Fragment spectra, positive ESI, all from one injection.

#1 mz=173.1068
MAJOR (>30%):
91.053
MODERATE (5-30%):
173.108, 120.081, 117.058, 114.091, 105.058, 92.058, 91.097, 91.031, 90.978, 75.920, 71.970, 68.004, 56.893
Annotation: Tentative composition C11H13N2+. A better scan would help confirm this. It comes off at 2.9 min.
Fragment ions: 173.108 C11H13N2+ (precursor); 120.081 C8H10N+ (loss of C3H3N); 91.053 C7H7+ (loss of C4H6N2)

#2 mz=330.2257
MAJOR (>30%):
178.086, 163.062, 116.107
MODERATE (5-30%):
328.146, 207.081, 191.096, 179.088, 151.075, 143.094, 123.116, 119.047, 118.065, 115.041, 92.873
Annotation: Likely formula C17H31NO5 ([M+H]+, ion C17H32NO5+). A better scan would help confirm this. It comes off at 3.1 min.
Fragment ions: 178.086 C10H12NO2+; 151.075 C9H11O2+; 123.116 C9H15+; 119.047 C8H7O+; 118.065 C8H8N+; 116.107 C6H14NO+

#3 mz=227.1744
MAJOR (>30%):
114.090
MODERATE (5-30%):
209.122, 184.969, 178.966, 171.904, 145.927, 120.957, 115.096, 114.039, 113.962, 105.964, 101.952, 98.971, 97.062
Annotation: Tentative composition C12H23N2O2+. A better scan would help confirm this. It comes off at 2.7 min.
Fragment ions: 114.090 C6H12NO+

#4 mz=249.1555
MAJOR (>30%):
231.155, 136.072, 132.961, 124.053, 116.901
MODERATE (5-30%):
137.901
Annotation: The ion is C12H22N2NaO2+. A better scan would help confirm this. Much of the strong signal is not assigned to this ion. It comes off at 2.6 min.

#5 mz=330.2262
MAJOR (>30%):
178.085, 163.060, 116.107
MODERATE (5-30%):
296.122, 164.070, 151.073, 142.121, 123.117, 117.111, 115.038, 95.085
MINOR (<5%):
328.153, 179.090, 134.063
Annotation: Tentative composition C17H32NO5+. It comes off at 3.2 min.
Fragment ions: 178.085 C10H12NO2+; 164.070 C9H10NO2+; 163.060 C6H11O5+; 151.073 C9H11O2+; 142.121 C8H16NO+; 123.117 C9H15+; 116.107 C6H14NO+; 115.038 C5H7O3+; 95.085 C7H11+

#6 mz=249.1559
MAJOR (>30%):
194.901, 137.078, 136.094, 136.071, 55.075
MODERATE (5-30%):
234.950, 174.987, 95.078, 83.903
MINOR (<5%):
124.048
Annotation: The ion is C12H22N2NaO2+. A better scan would help confirm this. Much of the strong signal is not assigned to this ion. It comes off at 2.6 min.

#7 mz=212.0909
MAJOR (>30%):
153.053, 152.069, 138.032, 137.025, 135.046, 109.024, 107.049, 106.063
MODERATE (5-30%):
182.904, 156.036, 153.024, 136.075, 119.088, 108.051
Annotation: The ion is C10H14NO4+. It comes off at 1.5 min.

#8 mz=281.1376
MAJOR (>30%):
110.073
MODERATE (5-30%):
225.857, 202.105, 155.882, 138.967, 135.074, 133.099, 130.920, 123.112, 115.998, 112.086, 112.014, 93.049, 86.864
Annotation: Tentative composition C16H17N4O+. A better scan would help confirm this. Much of the strong signal is not assigned to this ion. It comes off at 2.9 min.

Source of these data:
Acquired on: maXis
Preparation in this study: Stock compounds (10 mM DMSO) pooled per row into methanol, diluted to 10 µM; Kinetex C18 column, 7 min water-acetonitrile gradient with 0.1% formic acid; Bruker maXis qTOF, positive ESI, data-dependent MS/MS.
Study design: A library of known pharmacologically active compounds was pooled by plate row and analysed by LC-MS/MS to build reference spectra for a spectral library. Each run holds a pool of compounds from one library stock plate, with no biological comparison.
This injection: extract: methanol; run type: standard; dose: 10 µM
Title: NIH Pharmacologically Active Library
